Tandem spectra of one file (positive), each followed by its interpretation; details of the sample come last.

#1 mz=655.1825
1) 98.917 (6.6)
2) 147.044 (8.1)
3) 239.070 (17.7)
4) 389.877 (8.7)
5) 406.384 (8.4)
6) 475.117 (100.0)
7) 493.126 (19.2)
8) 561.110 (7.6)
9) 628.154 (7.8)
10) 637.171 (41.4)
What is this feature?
Losses from the precursor: H2O to 637.171, C6H12O6 to 475.117. Tentative formulas, best first: C36H31O12+ (67% of fragment height). If right, neutral C36H30O12, [M+H]+. Under C36H31O12+: peaks explained: 637.171 C36H29O11+, 493.126 C30H21O7+, 475.117 C30H19O6+, 239.070 C15H11O3+, 147.044 C9H7O2+. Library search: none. RT 6.0 min.

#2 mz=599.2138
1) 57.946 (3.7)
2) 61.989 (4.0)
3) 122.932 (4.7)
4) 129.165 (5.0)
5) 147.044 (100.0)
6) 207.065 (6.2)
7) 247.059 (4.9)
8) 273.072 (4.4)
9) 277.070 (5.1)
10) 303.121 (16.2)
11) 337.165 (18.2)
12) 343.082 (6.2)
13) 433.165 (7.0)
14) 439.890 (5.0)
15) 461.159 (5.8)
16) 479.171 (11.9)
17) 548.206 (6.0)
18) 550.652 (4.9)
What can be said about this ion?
Tentative formulas, best first: C26H40NaO12S+ (76% of fragment height). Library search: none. RT 6.5 min.

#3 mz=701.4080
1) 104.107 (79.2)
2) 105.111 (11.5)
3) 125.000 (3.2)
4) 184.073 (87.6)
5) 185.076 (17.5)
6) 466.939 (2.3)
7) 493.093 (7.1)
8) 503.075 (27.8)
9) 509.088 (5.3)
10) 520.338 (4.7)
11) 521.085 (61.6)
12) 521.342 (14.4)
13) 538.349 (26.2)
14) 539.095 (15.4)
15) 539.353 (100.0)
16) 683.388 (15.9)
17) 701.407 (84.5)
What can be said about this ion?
Low-mass fragments fit 104.107 C5H14NO+. Tentative formulas, best first: C41H54FN4O5+ (58% of fragment height). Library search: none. RT 6.0 min.

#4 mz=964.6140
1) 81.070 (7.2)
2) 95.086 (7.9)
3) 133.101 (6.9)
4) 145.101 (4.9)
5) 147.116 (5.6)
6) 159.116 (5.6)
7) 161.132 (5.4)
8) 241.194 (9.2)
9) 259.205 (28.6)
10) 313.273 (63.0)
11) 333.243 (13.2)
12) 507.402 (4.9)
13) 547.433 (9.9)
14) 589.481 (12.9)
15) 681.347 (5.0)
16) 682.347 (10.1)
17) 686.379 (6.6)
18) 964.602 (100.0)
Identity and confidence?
Low-mass fragments fit 161.132 C12H17+, 159.116 C12H15+, 147.116 C11H15+, 145.101 C11H13+, 133.101 C10H13+, 95.086 C7H11+, 81.070 C6H9+. No confident formula. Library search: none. RT 8.2 min.

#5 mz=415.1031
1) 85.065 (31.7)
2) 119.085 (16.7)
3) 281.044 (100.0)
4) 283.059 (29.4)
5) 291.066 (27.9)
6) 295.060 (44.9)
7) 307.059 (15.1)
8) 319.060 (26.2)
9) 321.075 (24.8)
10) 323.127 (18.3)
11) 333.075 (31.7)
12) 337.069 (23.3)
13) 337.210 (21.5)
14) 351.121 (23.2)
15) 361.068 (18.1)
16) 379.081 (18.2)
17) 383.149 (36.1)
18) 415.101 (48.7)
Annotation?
Best ion formula, uncertain: C21H19O9+. Confidence 0.87. RT 6.6 min.
Annotated peaks: 85.065 C5H9O+ | 119.085 C9H11+ | 281.044 C16H9O5+ | 291.066 C18H11O4+ | 295.060 C17H11O5+ | 307.059 C18H11O5+ | 319.060 C19H11O5+ loss of C2H8O4 | 321.075 C19H13O5+ loss of C2H6O4 | 333.075 C20H13O5+ loss of CH6O4 | 379.081 C21H15O7+ loss of 2 H2O | 415.101 C21H19O9+ (precursor)

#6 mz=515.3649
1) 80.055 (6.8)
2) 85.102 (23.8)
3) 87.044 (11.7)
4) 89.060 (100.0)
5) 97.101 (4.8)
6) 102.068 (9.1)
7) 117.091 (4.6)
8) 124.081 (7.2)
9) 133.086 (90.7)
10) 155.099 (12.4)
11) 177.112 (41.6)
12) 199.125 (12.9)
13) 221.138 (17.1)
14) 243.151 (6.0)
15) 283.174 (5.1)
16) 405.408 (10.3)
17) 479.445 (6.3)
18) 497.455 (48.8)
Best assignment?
Low-mass fragments fit 89.060 C4H9O2+, 87.044 C4H7O2+, 85.102 C6H13+. No confident formula. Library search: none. RT 8.0 min.

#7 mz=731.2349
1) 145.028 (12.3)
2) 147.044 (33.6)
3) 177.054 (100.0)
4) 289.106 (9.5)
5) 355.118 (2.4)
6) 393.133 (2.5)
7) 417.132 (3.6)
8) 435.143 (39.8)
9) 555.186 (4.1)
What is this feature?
Tentative formulas, best first: C39H39O14+ (89% of fragment height). If right, neutral C39H38O14, [M+H]+. Under C39H39O14+: peaks explained: 555.186 C29H31O11+, 435.143 C25H23O7+, 289.106 C16H17O5+, 177.054 C10H9O3+, 147.044 C9H7O2+, 145.028 C9H5O2+. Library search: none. RT 6.5 min.

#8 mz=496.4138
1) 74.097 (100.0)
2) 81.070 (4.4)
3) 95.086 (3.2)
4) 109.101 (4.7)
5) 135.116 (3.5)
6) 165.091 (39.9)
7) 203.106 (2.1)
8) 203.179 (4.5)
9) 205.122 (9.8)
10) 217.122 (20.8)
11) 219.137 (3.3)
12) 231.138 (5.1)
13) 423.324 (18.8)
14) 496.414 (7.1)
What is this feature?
Tentative formulas, best first: C33H54NO2+ (100% of fragment height). Under C33H54NO2+: assigned ions: 423.324 C29H43O2+, 231.138 C15H19O2+, 217.122 C14H17O2+, 205.122 C13H17O2+, 203.179 C15H23+, 165.091 C10H13O2+, 109.101 C8H13+, 81.070 C6H9+, 74.097 C4H12N+. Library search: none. RT 7.6 min.

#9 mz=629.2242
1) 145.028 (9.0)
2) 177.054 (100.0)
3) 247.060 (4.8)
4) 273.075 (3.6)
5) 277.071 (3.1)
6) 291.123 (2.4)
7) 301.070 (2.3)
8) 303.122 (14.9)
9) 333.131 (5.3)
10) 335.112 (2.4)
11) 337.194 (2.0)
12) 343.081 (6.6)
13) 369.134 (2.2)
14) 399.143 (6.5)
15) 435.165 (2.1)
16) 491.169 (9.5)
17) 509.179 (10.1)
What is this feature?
Best ion formula, uncertain: C30H38NaO13+. A better scan would help confirm this. Confidence 0.52. RT 6.5 min.
Annotated peaks: 145.028 C9H5O2+ | 177.054 C10H9O3+ | 247.060 C13H11O5+ | 303.122 C17H19O5+ | 333.131 C16H22NaO6+

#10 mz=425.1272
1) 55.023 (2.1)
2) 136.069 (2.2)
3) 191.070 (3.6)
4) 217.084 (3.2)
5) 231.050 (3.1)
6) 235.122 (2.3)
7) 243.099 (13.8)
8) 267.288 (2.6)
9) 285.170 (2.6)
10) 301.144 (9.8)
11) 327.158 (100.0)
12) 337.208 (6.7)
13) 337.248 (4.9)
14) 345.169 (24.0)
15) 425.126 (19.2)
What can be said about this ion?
Tentative formulas, best first: C20H27O6P2+ (73% of fragment height). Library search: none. RT 6.7 min.

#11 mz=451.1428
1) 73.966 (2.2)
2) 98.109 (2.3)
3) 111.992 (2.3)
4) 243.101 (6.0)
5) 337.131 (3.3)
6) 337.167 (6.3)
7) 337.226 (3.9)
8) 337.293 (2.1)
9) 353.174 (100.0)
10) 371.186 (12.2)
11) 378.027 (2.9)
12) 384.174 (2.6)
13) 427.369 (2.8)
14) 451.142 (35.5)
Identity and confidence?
Losses from the precursor: SO3 to 371.186. Tentative formulas, best first: C23H23N4O4S+ (66% of fragment height). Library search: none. RT 6.5 min.

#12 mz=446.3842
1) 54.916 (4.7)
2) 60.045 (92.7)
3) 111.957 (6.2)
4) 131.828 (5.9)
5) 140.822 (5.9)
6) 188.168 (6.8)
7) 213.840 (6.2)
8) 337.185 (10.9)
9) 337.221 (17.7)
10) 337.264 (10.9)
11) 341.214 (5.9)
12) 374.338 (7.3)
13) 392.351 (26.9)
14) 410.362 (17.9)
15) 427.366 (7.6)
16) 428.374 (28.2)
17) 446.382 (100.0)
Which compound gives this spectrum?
A weak lead: Cer 25:0;O4, C25H51NO5, [M+H]+. Confidence 0.58. RT 7.3 min.
Annotated peaks: 60.045 C2H6NO+ | 392.351 C25H46NO2+ loss of 3 H2O | 410.362 C25H48NO3+ loss of 2 H2O | 428.374 C25H50NO4+ loss of H2O | 446.382 C25H52NO5+ (precursor)

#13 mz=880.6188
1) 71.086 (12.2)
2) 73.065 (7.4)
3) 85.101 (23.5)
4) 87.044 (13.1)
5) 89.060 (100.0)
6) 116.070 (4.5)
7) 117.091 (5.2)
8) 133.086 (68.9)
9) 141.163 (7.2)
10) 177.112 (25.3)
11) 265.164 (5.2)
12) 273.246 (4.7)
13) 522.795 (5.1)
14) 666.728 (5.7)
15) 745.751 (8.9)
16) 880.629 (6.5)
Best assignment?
Ion C42H90NO17+, likely [M+NH4]+ of C42H86O17; structure open. Confidence 0.78. RT 8.0 min.
Ranked candidates for C42H86O17 [M+NH4]+: CCCCCCCCCCOCCOCCOCCOCCOCCOCCOCCOCCOCCOCCOCCOCCOCCOCCOCCOCCO: 0.47 | other: 0.53
Annotated peaks: 71.086 C5H11+ | 73.065 C4H9O+ | 85.101 C6H13+ | 87.044 C4H7O2+ | 89.060 C4H9O2+ | 117.091 C6H13O2+ | 133.086 C6H13O3+ | 141.163 C10H21+ | 177.112 C8H17O4+ | 265.164 C12H25O6+ | 880.629 C42H90NO17+ (precursor)

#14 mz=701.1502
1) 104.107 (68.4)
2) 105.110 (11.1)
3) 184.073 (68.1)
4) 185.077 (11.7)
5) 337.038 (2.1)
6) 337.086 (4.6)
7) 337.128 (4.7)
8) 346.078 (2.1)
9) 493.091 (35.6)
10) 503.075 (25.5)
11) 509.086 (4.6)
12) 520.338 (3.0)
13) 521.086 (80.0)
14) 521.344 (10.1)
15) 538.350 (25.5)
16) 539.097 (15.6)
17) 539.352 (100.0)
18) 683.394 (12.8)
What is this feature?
Losses from the precursor: C6H10O5 to 539.097, C6H12O6 to 521.086. Low-mass fragments fit 104.107 C5H14NO+. No confident formula. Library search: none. RT 6.0 min.

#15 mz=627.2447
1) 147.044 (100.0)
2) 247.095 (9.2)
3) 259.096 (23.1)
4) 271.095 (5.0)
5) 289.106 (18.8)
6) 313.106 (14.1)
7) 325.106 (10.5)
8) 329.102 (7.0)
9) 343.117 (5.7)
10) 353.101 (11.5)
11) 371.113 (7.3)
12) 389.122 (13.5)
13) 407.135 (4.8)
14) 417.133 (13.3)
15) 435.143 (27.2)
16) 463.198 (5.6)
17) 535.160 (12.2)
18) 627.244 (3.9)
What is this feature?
Tentative formulas, best first: C34H35N4O8+ (100% of fragment height). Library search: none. RT 6.6 min.

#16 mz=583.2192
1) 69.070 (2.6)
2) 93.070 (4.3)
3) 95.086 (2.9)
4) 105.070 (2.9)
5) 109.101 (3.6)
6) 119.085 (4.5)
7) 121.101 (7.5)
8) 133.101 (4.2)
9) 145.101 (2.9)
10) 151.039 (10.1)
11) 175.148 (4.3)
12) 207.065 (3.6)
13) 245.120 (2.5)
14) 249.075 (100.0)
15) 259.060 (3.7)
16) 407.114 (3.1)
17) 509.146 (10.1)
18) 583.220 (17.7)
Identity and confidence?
Low-mass fragments fit 121.101 C9H13+. Tentative formulas, best first: C31H35O11+ (94% of fragment height). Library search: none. RT 7.8 min.

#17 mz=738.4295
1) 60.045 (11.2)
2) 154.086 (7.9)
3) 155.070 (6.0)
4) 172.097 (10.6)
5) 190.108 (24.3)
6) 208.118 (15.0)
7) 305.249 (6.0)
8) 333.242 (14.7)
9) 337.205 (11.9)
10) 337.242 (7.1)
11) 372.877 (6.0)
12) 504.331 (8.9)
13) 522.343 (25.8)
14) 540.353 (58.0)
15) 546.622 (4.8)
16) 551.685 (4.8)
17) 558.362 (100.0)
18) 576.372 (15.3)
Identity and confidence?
Low-mass fragments fit 154.086 C8H12NO2+, 60.045 C2H6NO+. Tentative formulas, best first: C35H64NO15+ (84% of fragment height). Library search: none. RT 6.4 min.

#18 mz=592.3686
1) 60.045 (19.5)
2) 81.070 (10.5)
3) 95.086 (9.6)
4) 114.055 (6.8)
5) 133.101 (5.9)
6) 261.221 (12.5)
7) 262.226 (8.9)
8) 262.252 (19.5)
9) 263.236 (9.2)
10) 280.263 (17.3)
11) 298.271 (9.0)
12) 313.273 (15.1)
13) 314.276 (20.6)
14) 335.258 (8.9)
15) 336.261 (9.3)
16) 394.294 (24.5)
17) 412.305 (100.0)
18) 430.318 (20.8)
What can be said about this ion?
Best ion formula, uncertain: C29H54NO11+. Confidence 0.51. RT 7.4 min.
Annotated peaks: 60.045 C2H6NO+ | 81.070 C6H9+ | 95.086 C7H11+ | 114.055 C5H8NO2+ | 133.101 C10H13+ | 261.221 C18H29O+ | 262.252 C18H32N+ | 280.263 C18H34NO+ | 313.273 C19H37O3+ | 335.258 C21H35O3+ | 412.305 C23H42NO5+ | 430.318 C23H44NO6+

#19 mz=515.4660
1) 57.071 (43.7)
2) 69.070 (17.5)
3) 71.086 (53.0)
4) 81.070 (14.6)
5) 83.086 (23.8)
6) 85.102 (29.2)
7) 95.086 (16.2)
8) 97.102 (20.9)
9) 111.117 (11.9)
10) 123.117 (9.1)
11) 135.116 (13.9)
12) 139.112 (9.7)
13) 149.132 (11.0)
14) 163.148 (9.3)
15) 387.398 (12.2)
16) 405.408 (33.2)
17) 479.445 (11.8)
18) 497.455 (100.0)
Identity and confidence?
Ion C31H63O5+, likely [M+H]+ of C31H62O5; structure open. Likely class: Fatty Acyls. Confidence 0.97. RT 7.8 min.
Annotated peaks: 57.071 C4H9+ | 69.070 C5H9+ | 71.086 C5H11+ | 81.070 C6H9+ | 83.086 C6H11+ | 85.102 C6H13+ | 95.086 C7H11+ | 97.102 C7H13+ | 111.117 C8H15+ | 123.117 C9H15+ | 135.116 C10H15+ | 139.112 C9H15O+ | 149.132 C11H17+ | 163.148 C12H19+ | 387.398 C28H51+ | 405.408 C28H53O+ | 479.445 C31H59O3+ loss of 2 H2O | 497.455 C31H61O4+ loss of H2O

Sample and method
Sample origin: Aloe camperi
Instrument: Orbitrap Fusion
Study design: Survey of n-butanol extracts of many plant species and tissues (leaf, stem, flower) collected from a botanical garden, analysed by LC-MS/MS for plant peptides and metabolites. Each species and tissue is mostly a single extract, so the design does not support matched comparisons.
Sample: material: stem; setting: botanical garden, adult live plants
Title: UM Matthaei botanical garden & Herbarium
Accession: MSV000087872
